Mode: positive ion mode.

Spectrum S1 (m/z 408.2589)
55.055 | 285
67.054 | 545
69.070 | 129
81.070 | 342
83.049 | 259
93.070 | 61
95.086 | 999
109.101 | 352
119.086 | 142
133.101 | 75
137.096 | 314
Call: Likely formula C19H34O8 ([M+NH4]+, ion C19H38NO8+). Confidence 0.88.
Peaks:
m/z 55.055 C4H7+
m/z 67.054 C5H7+
m/z 69.070 C5H9+
m/z 81.070 C6H9+
m/z 83.049 C5H7O+
m/z 93.070 C7H9+
m/z 95.086 C7H11+
m/z 109.101 C8H13+
m/z 119.086 C9H11+
m/z 133.101 C10H13+
m/z 137.096 C9H13O+

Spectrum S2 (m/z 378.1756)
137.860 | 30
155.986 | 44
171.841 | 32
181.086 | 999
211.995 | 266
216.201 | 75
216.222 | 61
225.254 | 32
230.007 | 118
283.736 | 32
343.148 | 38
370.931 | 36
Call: Likely formula C16H24O9 ([M+NH4]+, ion C16H28NO9+). Confidence 0.78.
Possible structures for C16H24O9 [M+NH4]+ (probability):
Deoxyloganic acid (Not validated), CC1CCC2C(C(=O)O)=COC(OC3OC(CO)C(O)C(O)C3O)C12, p=0.26
none of these, p=0.74
Peaks:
m/z 181.086 C10H13O3+ loss of C6H15NO6

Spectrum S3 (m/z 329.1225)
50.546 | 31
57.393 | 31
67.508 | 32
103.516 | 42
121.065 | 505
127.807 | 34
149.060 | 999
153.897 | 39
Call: Ion formula probably C15H21O8+. Confidence 0.61.
Possible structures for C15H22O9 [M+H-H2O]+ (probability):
aucubin, OCC1=CC(O)C2C=COC(OC3OC(CO)C(O)C(O)C3O)C12, p=0.28
none of these, p=0.72
Peaks:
m/z 121.065 C8H9O+
m/z 149.060 C9H9O2+ loss of C6H12O6

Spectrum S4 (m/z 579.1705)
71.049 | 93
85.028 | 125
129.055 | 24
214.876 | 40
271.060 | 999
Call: Tentatively Rhoifolin, CC1OC(OC2C(Oc3cc(O)c4c(=O)cc(-c5ccc(O)cc5)oc4c3)OC(CO)C(O)C2O)C(O)C(O)C1O or a related isomer (C27H30O14, [M+H]+). Likely class: Flavonoids. Confidence 0.69.
Peaks:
m/z 71.049 C4H7O+
m/z 85.028 C4H5O2+
m/z 271.060 C15H11O5+

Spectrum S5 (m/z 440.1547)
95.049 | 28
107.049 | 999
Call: Ion formula probably C20H26NO10+. Confidence 0.51.
Peaks:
m/z 107.049 C7H7O+

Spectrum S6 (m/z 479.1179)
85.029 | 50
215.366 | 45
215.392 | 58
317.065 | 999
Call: Ion formula probably C22H23O12+. Likely class: Flavonoids. Confidence 0.78.
Peaks:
m/z 85.029 C4H5O2+
m/z 317.065 C16H13O7+ loss of C6H10O5

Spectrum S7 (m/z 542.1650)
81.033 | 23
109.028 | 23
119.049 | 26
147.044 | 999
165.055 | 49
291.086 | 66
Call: Tentatively O=C(C=Cc1ccc(O)cc1)OCC1OC(Oc2cccc3cc4c(c(O)c23)C(=O)OC4)C(O)C(O)C1O or a related isomer (C27H24O11, [M+NH4]+). Confidence 0.55.
Possible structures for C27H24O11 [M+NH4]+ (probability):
O=C(C=Cc1ccc(O)cc1)OCC1OC(Oc2cccc3cc4c(c(O)c23)C(=O)OC4)C(O)C(O)C1O, p=0.55
O=C(C=Cc1ccc(O)cc1)OCC1OC(Oc2c3c(cc4ccc(=O)oc24)CC=CO3)C(O)C(O)C1O (in silico), p=0.03
none of these, p=0.42
Peaks:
m/z 147.044 C9H7O2+
m/z 165.055 C9H9O3+
m/z 291.086 C15H15O6+

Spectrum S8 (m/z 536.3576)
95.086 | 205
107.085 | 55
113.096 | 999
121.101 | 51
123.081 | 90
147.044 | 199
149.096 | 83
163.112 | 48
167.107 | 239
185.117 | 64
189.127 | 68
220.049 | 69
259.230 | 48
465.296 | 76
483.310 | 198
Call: Tentatively Cucurbitacin R, CC(C)(O)CCC(=O)C(C)(O)C1C(O)CC2(C)C3CC=C4C(CC(O)C(=O)C4(C)C)C3(C)C(=O)CC12C (C30H46O7, [M+NH4]+). Likely class: Steroids and steroid derivatives. Confidence 0.63.
Possible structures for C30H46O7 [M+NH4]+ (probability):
Cucurbitacin R, CC(C)(O)CCC(=O)C(C)(O)C1C(O)CC2(C)C3CC=C4C(CC(O)C(=O)C4(C)C)C3(C)C(=O)CC12C, p=0.63
none of these, p=0.37
Peaks:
m/z 95.086 C7H11+
m/z 107.085 C8H11+
m/z 113.096 C7H13O+
m/z 121.101 C9H13+
m/z 123.081 C8H11O+
m/z 147.044 C9H7O2+
m/z 149.096 C10H13O+
m/z 163.112 C11H15O+
m/z 167.107 C10H15O2+
m/z 185.117 C10H17O3+
m/z 189.127 C13H17O+
m/z 483.310 C30H43O5+ loss of 2 H2O + NH3
